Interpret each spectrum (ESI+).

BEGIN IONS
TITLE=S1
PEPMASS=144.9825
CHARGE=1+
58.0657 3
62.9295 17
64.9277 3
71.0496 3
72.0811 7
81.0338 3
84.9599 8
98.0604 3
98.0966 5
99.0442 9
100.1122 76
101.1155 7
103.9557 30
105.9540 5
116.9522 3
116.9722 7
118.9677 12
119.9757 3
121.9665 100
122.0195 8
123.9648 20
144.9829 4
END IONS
Likely inorganic or metal-containing ion. A better scan would help confirm this. Retention 278 s.

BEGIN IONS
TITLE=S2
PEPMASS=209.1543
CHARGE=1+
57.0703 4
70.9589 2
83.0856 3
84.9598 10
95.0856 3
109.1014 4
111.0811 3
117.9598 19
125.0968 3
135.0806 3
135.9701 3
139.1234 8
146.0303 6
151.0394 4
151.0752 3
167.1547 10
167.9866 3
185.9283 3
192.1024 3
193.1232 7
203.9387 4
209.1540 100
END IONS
The ion is C13H21O2+. A better scan would help confirm this. Retention 278 s.

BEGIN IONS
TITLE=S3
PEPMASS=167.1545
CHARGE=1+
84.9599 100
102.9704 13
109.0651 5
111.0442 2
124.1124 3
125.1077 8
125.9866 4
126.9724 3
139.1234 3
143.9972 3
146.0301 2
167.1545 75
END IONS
Best ion formula, uncertain: C10H19N2+. This spectrum alone may not be enough to confirm it. Some main peaks are unassigned, so the spectrum may be mixed. Retention 279 s.

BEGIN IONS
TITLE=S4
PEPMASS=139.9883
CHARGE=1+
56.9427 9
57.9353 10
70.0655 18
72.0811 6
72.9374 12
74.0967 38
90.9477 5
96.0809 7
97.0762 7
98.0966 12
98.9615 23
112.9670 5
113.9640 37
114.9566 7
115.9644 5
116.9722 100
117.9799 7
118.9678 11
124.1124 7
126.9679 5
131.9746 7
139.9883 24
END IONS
Likely inorganic or metal-containing ion. Retention 279 s.

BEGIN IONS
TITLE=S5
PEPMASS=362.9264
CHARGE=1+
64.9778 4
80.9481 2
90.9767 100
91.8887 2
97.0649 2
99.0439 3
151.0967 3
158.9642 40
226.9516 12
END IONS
Likely salt cluster ion: C5H5O10Na6+. Retention 284 s.

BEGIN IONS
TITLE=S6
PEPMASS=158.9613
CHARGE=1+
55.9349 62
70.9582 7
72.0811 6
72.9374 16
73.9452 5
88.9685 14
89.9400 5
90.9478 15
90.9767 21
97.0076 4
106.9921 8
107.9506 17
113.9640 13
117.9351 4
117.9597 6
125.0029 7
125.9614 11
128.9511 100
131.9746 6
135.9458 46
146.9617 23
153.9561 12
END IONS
Likely inorganic or metal-containing ion. Retention 286 s.

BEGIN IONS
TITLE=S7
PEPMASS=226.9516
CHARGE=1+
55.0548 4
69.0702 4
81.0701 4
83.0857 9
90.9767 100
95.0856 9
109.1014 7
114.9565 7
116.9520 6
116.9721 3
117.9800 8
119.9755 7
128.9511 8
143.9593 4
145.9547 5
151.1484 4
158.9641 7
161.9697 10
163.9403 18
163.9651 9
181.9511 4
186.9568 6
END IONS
Likely inorganic or metal-containing ion. Retention 286 s.

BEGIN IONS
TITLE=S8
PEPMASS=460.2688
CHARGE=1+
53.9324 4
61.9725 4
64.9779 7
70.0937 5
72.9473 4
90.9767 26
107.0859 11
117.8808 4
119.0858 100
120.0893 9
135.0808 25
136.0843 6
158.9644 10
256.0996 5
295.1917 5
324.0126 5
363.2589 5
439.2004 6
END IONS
No annotation. Retention 286 s.

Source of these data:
MS platform: Q Exactive
Study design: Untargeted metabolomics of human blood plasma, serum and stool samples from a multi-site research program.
Sample metadata: run type: blank
Project: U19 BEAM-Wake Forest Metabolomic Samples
